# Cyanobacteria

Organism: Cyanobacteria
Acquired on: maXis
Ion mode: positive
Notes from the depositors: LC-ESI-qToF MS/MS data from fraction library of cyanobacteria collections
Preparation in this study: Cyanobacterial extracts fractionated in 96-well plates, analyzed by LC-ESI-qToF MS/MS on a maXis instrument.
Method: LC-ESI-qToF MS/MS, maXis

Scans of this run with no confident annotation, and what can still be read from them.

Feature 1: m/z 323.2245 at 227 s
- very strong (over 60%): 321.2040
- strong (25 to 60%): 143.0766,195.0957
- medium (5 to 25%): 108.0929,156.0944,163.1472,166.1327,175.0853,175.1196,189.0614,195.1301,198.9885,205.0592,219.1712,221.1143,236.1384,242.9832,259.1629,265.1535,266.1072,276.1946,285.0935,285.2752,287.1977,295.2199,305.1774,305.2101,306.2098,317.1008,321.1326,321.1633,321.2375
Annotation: Tentative composition C19H31O4+. A better scan would help confirm this.

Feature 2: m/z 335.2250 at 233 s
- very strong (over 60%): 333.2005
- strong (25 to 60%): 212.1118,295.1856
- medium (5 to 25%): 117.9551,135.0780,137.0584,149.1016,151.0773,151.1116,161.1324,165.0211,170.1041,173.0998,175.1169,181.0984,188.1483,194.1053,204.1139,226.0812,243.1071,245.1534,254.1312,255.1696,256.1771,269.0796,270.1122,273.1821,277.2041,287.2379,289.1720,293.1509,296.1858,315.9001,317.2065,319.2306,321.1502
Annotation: Tentative composition C20H31O4+. A better scan would help confirm this.

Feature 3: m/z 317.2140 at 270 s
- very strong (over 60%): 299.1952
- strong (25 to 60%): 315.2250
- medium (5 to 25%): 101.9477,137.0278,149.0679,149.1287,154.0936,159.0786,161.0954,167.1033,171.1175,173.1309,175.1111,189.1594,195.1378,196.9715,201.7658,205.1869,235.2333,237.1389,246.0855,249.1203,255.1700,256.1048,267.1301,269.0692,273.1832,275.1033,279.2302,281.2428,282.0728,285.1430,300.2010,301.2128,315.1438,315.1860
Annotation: Tentative composition C20H29O3+. A better scan would help confirm this.

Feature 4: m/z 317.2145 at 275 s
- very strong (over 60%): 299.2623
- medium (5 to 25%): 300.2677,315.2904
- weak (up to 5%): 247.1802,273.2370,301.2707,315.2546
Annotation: Tentative composition C20H29O3+. A better scan would help confirm this.

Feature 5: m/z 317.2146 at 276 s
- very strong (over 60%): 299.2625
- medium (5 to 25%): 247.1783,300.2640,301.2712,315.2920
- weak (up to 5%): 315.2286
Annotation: Tentative composition C20H29O3+. A better scan would help confirm this.

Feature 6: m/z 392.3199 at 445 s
- very strong (over 60%): 392.3143 [precursor]
- strong (25 to 60%): 221.1747
- medium (5 to 25%): 220.1676 [C14H22NO+],222.1766,223.1856,236.1630 [C14H22NO2+],250.1795 [C15H24NO2+],276.1936 [C17H26NO2+],325.2685,362.2284,374.3018 [C24H40NO2+ (H2O lost)],375.3095
- weak (up to 5%): 150.0864,151.0950,164.1077 [C10H14NO+],165.1111,167.0631,177.0904 [C11H13O2+],178.1209 [C11H16NO+],192.1344,201.1313,237.1641,238.1804 [C14H24NO2+],248.1613,251.1839,264.2314 [C17H30NO+],273.9803,279.2045,285.0640,290.2069,291.2037,296.1756,305.2248,332.2781,360.1854,390.3364
Annotation: Tentative composition C24H42NO3+. A better scan would help confirm this.

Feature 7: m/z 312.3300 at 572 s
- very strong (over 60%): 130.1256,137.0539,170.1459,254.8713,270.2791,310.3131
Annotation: Tentative composition C20H42NO+. A better scan would help confirm this.

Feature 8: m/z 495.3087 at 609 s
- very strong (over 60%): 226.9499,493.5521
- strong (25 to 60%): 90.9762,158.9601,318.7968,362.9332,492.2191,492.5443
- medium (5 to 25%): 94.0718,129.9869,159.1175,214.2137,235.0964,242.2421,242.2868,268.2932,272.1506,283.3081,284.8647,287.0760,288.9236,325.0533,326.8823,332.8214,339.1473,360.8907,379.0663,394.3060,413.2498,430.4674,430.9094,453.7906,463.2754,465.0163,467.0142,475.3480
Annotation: Tentative composition C29H44NaO5+. Another ion of the same compound would help confirm this.

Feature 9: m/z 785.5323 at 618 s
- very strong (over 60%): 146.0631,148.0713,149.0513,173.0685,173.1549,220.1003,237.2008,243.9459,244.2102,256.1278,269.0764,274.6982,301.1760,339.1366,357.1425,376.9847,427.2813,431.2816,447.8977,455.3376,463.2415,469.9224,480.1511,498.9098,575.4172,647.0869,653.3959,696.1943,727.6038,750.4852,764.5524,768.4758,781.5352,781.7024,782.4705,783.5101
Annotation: Tentative composition C48H74NaO7+. Another ion of the same compound would help confirm this.

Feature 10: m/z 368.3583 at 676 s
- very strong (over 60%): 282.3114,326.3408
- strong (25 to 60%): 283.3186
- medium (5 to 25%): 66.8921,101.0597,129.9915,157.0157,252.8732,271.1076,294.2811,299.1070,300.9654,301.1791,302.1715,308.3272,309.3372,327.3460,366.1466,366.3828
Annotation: Tentative composition C23H46NO2+.

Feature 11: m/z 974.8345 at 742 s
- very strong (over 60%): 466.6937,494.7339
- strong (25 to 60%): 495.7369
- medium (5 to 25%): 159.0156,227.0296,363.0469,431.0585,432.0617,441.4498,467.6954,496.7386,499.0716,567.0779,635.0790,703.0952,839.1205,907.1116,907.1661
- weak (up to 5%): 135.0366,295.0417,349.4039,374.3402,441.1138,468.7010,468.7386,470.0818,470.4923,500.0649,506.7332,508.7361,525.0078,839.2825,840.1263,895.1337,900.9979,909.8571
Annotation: Tentative composition C58H113NNaO8+. Another ion of the same compound would help confirm this. Some main peaks are unassigned, so the spectrum may be mixed.

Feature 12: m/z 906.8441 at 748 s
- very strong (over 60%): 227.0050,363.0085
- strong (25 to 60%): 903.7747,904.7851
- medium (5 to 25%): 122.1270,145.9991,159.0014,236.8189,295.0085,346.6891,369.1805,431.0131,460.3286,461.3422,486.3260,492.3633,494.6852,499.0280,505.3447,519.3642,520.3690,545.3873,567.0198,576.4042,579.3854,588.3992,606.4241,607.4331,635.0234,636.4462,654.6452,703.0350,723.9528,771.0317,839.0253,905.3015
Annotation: Tentative composition C57H112NO6+. A better scan would help confirm this. Some main peaks are unassigned, so the spectrum may be mixed.

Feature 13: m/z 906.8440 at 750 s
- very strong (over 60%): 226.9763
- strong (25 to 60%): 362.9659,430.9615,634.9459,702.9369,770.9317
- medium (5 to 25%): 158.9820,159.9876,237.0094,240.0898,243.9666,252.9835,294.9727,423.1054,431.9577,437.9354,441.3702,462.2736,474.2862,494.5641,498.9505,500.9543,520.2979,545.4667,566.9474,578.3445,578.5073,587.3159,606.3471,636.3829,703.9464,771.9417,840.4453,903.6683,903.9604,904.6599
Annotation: Tentative composition C57H112NO6+. A better scan would help confirm this. Some main peaks are unassigned, so the spectrum may be mixed.
